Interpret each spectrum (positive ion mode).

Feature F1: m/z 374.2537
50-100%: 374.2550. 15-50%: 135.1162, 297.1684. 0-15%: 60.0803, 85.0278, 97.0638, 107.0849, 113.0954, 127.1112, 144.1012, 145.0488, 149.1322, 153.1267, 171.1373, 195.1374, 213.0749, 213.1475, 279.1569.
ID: Small ions: 171.1373 C10H19O2+, 153.1267 C10H17O+, 149.1322 C11H17+, 145.0488 C6H9O4+, 144.1012 C7H14NO2+, 135.1162 C10H15+, 85.0278 C4H5O2+, 60.0803 C3H10N+. Commonly read as 85.0278 (the acylcarnitine marker), though other structures fit. Formula candidates: C19H36NO6+ (88% of fragment height). It comes off at 5.9 min.

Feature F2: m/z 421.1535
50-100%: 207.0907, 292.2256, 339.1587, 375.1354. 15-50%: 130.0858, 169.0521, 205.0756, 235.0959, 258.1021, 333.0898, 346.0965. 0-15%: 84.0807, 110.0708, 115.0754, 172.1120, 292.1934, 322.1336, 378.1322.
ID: Fragment formulas: 339.1587 C22H19N4+, 207.0907 C14H11N2+. Likely Losartan Carboxaldehyde, CCCCc1nc(Cl)c(C=O)n1Cc1ccc(-c2ccccc2-c2nn[nH]n2)cc1 or a close isomer (C22H21ClN6O, [M+H]+). Likely class: Azoles. It comes off at 6.1 min.
Ranked candidates for C22H21ClN6O [M+H]+: Losartan Carboxaldehyde, CCCCc1nc(Cl)c(C=O)n1Cc1ccc(-c2ccccc2-c2nn[nH]n2)cc1, p=0.49; not listed, p=0.51

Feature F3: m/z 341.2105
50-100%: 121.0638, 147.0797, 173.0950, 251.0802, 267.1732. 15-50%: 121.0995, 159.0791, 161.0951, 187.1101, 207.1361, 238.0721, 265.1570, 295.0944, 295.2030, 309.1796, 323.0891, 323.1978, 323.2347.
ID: Losses from the precursor: H2O to 323.1978, CH2O2 to 295.2030. Small ions: 121.0638 C8H9O+. It comes off at 6.8 min.

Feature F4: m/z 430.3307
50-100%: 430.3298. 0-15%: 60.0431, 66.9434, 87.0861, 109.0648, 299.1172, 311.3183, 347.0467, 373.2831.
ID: Tentative composition C27H44NO3+. A better scan would help confirm this. It comes off at 6.8 min.

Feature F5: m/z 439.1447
50-100%: 207.0908, 235.0969. 15-50%: 208.0941, 236.1001. 0-15%: 156.0760, 178.0769, 180.0800, 181.0837, 190.0644, 191.0682, 205.0545, 206.0831, 209.0975, 237.1034.
ID: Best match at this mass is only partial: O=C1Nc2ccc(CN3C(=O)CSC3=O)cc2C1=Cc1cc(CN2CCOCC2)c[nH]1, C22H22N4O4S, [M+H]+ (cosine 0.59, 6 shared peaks). It comes off at 7.5 min.

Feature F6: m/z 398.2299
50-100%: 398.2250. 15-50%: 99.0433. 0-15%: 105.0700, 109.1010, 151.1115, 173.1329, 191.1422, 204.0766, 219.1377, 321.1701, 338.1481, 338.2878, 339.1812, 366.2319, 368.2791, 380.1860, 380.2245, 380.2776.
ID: Small ions: 151.1115 C10H15O+, 109.1010 C8H13+, 99.0433 C5H7O2+. Formula candidates: C17H37NO7P+ (59% of fragment height). It comes off at 7.7 min.

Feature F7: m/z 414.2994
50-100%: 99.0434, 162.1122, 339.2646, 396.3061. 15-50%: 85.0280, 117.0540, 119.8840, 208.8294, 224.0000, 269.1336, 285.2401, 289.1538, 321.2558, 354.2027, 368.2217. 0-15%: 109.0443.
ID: Composition C26H40NO3+; not identified further. A better scan would help confirm this. It comes off at 7.8 min.

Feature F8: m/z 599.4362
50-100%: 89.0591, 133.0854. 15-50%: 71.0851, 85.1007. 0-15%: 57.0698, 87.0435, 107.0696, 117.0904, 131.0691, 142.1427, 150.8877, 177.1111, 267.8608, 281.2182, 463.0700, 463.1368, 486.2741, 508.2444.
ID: Tentatively CCCCCCCCCCOCCOCCOCCOCCOCCOCCOCCOCCOCCOCCO or a related isomer (C30H62O11, [M+H]+). Likely class: Organooxygen compounds. It comes off at 9.4 min.
Ranked candidates for C30H62O11 [M+H]+: CCCCCCCCCCOCCOCCOCCOCCOCCOCCOCCOCCOCCOCCO, p=0.60; CCCCCCC(CCC)OCCOCCOCCOCCOCCOCCOCCOCCOCCOCCO, p=0.03; not listed, p=0.37

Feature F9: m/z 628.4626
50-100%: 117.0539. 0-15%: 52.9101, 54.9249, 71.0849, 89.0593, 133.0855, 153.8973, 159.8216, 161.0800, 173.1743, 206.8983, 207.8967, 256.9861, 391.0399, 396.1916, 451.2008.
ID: Formula candidates: C31H66NO11+ (49% of fragment height). Top candidate: [M+NH4]+ of C31H62O11. If C31H66NO11+: fragment formulas: 117.0539 C5H9O3+, 89.0593 C4H9O2+. It comes off at 10.4 min.

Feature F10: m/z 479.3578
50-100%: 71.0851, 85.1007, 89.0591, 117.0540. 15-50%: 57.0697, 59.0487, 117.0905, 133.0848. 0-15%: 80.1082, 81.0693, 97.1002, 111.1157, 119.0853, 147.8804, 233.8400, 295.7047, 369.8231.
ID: Tentative composition C25H51O8+. Another ion of the same compound would help confirm this. It comes off at 10.5 min.

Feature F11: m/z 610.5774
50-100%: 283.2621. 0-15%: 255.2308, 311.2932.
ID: Tentative composition C38H76NO4+. It comes off at 13.0 min.
Ranked candidates for C38H76NO4 [M]+: bis(2-hexadecanoyloxyethyl)-dimethylazanium, CCCCCCCCCCCCCCCC(=O)OCC[N+](C)(C)CCOC(=O)CCCCCCCCCCCCCCC, p=0.36; not listed, p=0.64

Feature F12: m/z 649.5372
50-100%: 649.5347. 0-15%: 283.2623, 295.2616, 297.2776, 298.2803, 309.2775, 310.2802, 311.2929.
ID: Formula candidates: C38H74NaO6+ (81% of fragment height). It comes off at 13.1 min.

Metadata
Source given for the study: environmental samples
Acquired on: LTQ Orbitrap Elite
Sample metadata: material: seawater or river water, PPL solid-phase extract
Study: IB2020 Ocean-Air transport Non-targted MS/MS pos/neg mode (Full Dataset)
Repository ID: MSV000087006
